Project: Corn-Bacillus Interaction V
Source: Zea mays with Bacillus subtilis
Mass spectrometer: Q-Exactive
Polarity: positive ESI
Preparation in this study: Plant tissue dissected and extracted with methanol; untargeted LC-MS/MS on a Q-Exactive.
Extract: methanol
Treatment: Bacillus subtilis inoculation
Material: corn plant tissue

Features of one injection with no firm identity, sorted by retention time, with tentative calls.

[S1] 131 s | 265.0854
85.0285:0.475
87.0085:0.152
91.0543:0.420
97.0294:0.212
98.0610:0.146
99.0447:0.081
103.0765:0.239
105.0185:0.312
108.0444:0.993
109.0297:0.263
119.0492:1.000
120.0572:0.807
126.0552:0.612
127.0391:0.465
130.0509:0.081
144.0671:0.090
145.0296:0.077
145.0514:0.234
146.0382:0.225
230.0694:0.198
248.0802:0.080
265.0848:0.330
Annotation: Small ions: 127.0391 C6H7O3+, 126.0552 C6H8NO2+, 105.0185 C3H5O4+, 99.0447 C5H7O2+, 91.0543 C7H7+, 87.0085 C3H3O3+, 85.0285 C4H5O2+. Possible markers: 91.0543 (benzyl or tropylium). Ranked ion formulas (unconfirmed): C9H17N2O5S+ (score 0.40, explains 63%).

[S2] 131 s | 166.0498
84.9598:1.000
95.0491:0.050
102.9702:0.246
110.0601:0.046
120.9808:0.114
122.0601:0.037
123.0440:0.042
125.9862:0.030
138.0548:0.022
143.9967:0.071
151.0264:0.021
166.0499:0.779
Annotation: The ion is C8H8NO3+. Possibly formed in the source. Much of the strong signal is not assigned to this ion.

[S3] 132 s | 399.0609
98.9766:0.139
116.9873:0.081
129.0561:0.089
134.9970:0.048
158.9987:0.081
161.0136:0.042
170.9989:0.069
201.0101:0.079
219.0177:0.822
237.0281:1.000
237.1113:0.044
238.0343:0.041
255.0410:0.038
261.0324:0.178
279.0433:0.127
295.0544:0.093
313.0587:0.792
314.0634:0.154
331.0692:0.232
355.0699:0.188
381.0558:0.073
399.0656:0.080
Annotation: Precursor loses CO2 to 355.0699. Ranked ion formulas (unconfirmed): C14H15N4O8S+ (score 0.47, explains 89%).
